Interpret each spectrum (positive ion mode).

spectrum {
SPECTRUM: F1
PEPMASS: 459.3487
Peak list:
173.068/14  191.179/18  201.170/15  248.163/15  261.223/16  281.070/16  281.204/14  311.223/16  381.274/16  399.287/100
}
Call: Ion formula probably C29H47O4+. A better scan would help confirm this. Some main peaks are unassigned, so the spectrum may be mixed. Observed at 7.4 min.

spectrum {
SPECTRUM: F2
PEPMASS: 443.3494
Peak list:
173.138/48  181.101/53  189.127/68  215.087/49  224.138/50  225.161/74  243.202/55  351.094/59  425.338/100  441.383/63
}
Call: Ion formula probably C29H47O3+. A better scan would help confirm this. Some main peaks are unassigned, so the spectrum may be mixed. Observed at 7.6 min.

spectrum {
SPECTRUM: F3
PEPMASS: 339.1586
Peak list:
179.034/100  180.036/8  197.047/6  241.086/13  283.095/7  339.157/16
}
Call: Ion C21H23O4+, likely [M+H]+ of C21H22O4; structure open. A better scan would help confirm this. (p = 0.75). Observed at 7.6 min.
Fragment ions: 339.157 precursor; 241.086 C15H13O3+ (loss of C6H10O); 179.034 C9H7O4+
Candidates for C21H22O4 [M+H]+, with the chance of each: COc1cc(O)c(CC=C(C)C)c2c1C(=O)CC(c1ccccc1)O2, p=0.13; Tephrinone, COc1cc(O)c2c(c1CC=C(C)C)OC(c1ccccc1)CC2=O, p=0.13; other, p=0.74

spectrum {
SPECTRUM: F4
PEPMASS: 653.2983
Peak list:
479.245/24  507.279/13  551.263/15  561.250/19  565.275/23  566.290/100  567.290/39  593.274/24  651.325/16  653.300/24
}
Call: Ion C37H41N4O7+, likely [M+H]+ of C37H40N4O7; structure open. A better scan would help confirm this. (p = 0.87). Observed at 9.0 min.
Fragment ions: 653.300 precursor; 593.274 C35H37N4O5+ (loss of C2H4O2); 566.290 C36H40NO5+ (loss of CHN3O2); 561.250 C34H33N4O4+ (loss of C3H8O3)
Candidates for C37H40N4O7 [M+H]+, with the chance of each: C=Cc1c(C)c2cc3nc(c4c5nc(cc6[nH]c(cc1[nH]2)c(C)c6CC)C(C)=C5C(=O)OC4(OC)C(=O)OC)C(CCC(=O)OC)C3C, p=0.12; C=Cc1c(C)c2cc3nc(c(C(=O)C(=O)OC)c4nc(cc5[nH]c(cc1[nH]2)c(C)c5CC)C(C)=C4C(=O)OC)C(CCC(=O)OC)C3C (in silico), p=0.04; other, p=0.84

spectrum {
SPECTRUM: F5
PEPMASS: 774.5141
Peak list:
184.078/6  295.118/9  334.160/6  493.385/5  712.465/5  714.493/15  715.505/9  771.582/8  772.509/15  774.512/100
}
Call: Ion formula probably C44H72NO10+. Observed at 9.6 min.

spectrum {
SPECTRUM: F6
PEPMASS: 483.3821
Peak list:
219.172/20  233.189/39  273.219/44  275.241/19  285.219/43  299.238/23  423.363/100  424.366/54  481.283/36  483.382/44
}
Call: Ion formula probably C32H51O3+. Observed at 9.4 min.

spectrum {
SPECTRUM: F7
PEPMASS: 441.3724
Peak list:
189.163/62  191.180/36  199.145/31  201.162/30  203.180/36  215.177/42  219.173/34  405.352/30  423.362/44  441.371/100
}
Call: The ion is C30H49O2+. A better scan would help confirm this. Observed at 8.2 min.

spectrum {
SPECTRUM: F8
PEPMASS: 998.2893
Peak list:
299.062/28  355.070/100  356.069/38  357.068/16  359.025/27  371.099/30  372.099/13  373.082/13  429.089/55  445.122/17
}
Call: Reads as siloxane background ion. (p = 0.95). Observed at 10.2 min.

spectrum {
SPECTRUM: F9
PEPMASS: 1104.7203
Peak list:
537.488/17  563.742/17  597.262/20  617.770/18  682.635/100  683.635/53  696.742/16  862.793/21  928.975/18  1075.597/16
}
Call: Ion formula probably C54H107NO19P+. A better scan would help confirm this. Observed at 7.4 min.

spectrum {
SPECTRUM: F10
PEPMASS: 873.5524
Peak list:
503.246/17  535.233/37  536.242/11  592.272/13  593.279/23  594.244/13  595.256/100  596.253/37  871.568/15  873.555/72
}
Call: Ion formula probably C54H73N4O6+. A better scan would help confirm this. (p = 0.72). Observed at 10.1 min.
Fragment ions: 873.555 precursor; 595.256 C34H35N4O6+; 594.244 C34H34N4O6+•; 593.279 C37H39NO6+•; 536.242 C34H34NO5+; 535.233 C32H31N4O4+; 503.246 C34H33NO3+•

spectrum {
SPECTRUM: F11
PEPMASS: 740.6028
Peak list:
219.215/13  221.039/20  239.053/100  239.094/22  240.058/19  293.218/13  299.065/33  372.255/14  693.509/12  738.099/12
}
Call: Ion formula probably C43H82NO8+. This ion alone may not settle the call. Observed at 10.0 min.

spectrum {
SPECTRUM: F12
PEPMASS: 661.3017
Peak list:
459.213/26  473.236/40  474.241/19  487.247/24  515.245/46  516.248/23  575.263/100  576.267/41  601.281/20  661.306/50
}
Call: Losses from the precursor: C2H4O2 to 601.281, C6H10O4 to 515.245. No formula scored well. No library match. Observed at 8.8 min.

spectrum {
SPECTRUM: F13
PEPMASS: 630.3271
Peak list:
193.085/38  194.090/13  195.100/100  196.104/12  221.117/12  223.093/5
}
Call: The ion is C34H48NO10+. This ion alone may not settle the call. Observed at 7.2 min.

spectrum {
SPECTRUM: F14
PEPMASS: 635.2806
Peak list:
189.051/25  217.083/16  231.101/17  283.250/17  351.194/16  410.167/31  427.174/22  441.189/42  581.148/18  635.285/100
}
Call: The ion is C34H44NaO10+. A better scan would help confirm this. Observed at 7.1 min.

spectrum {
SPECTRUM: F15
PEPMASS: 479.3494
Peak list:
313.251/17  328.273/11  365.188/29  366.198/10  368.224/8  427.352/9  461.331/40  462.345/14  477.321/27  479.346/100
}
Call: Ion formula probably C30H48NaO3+. Observed at 9.2 min.

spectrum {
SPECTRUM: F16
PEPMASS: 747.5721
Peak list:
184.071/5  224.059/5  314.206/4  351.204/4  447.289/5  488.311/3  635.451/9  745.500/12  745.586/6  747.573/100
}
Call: Ion formula probably C41H81NO8P+. The selected precursor is its M+1 isotope peak. Observed at 9.6 min.

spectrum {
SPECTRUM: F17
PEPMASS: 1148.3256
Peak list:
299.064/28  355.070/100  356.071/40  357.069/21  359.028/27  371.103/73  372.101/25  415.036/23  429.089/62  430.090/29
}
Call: Reads as siloxane background ion. (p = 0.95). Observed at 10.2 min.

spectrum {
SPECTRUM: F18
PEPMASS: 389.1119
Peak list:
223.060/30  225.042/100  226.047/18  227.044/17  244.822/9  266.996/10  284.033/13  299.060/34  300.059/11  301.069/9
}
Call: Ion formula probably C20H16F3N2O3+. A better scan would help confirm this. (p = 0.82). Observed at 7.0 min.
Fragment ions: 300.059 C17H10F2O3+•; 225.042 C13H7NO3+•; 223.060 C12H8F3N+•

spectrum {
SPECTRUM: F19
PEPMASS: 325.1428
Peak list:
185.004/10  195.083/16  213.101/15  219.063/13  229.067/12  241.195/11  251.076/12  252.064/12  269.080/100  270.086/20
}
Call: Ion formula probably C20H21O4+. Observed at 6.6 min.

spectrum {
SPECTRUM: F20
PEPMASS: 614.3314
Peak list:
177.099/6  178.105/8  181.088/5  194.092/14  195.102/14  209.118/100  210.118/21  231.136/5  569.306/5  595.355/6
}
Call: Ion C34H48NO9+, likely [M+NH4]+ of C34H44O9; structure open. (p = 0.74). Observed at 7.6 min.
Fragment ions: 209.118 C12H17O3+; 195.102 C11H15O3+
Candidates for C34H44O9 [M+NH4]+, with the chance of each: CC=Cc1cc(OC)c(OC(C)Cc2cc(OC)c(OC(C)Cc3cc(OC)c(OC)c(OC)c3)c(OC)c2)c(OC)c1, p=0.38; other, p=0.62

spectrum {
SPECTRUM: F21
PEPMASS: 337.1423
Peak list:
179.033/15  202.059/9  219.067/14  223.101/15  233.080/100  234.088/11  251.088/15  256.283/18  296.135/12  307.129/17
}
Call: The ion is C21H21O4+. A better scan would help confirm this. (p = 0.91). Observed at 7.8 min.
Fragment ions: 234.088 C13H14O4+•; 233.080 C13H13O4+; 179.033 C9H7O4+

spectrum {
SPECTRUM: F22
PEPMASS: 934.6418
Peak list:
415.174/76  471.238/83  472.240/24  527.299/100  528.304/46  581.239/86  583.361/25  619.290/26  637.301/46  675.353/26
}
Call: [M+NH4]+ of C56H84O10; best candidate, uncertain: CC(C)(C)c1cc(CCC(=O)OCC(CO)(COC(=O)CCc2cc(C(C)(C)C)c(O)c(C(C)(C)C)c2)COC(=O)CCc2cc(C(C)(C)C)c(O)c(C(C)(C)C)c2)cc(C(C)(C)C)c1O. (p = 0.55). Observed at 9.6 min.
Fragment ions: 637.301 C36H45O10+; 583.361 C35H51O7+; 581.239 C32H37O10+; 527.299 C31H43O7+; 471.238 C27H35O7+; 415.174 C23H27O7+

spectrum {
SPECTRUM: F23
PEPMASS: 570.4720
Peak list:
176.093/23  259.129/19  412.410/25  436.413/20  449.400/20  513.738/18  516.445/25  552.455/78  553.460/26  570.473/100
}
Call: Ion formula probably C33H64NO6+. Observed at 9.9 min.

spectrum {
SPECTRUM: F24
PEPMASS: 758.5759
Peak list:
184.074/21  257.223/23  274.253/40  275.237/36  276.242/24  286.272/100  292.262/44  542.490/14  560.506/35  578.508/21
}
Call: Ion formula probably C42H80NO10+. A better scan would help confirm this. (p = 0.88). Observed at 8.9 min.
Fragment ions: 578.508 C40H66O2+•; 560.506 C36H66NO3+; 292.262 C19H34NO+; 275.237 C19H31O+; 274.253 C19H32N+; 184.074 C9H12O4+•

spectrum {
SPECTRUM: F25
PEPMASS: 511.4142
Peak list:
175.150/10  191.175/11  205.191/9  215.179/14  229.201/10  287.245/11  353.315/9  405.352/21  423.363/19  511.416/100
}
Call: Ion formula probably C34H55O3+. Observed at 10.3 min.

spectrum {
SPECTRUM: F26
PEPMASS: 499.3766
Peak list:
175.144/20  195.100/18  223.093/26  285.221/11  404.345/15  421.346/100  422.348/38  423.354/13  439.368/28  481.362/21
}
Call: Ion formula probably C32H51O4+. Observed at 9.0 min.

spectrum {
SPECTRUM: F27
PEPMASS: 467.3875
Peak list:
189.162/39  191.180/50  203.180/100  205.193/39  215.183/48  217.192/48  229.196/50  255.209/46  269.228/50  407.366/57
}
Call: The ion is C32H51O2+. A better scan would help confirm this. Observed at 9.9 min.

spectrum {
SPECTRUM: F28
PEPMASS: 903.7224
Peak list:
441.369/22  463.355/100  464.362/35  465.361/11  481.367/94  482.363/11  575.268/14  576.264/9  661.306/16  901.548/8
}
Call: Ion formula probably C60H96NaO4+. (p = 0.85). Observed at 9.0 min.
Fragment ions: 481.367 C32H49O3+; 464.362 C30H49NaO2+•; 441.369 C28H50NaO2+

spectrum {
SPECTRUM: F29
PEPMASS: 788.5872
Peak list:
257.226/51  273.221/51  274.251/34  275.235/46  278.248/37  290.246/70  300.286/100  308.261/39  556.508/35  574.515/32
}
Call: Ion formula probably C43H82NO11+. Observed at 9.2 min.

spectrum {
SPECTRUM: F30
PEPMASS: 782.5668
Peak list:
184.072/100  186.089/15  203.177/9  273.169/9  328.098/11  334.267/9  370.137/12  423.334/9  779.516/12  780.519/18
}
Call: Ion formula probably C44H81NO8P+. Observed at 9.4 min.

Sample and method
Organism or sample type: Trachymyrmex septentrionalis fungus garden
Mass spectrometer: maXis
Method: C18 reversed phase, ESI, maXis Q-TOF
Extract: dichloromethane/methanol
Material: fungus garden
Title: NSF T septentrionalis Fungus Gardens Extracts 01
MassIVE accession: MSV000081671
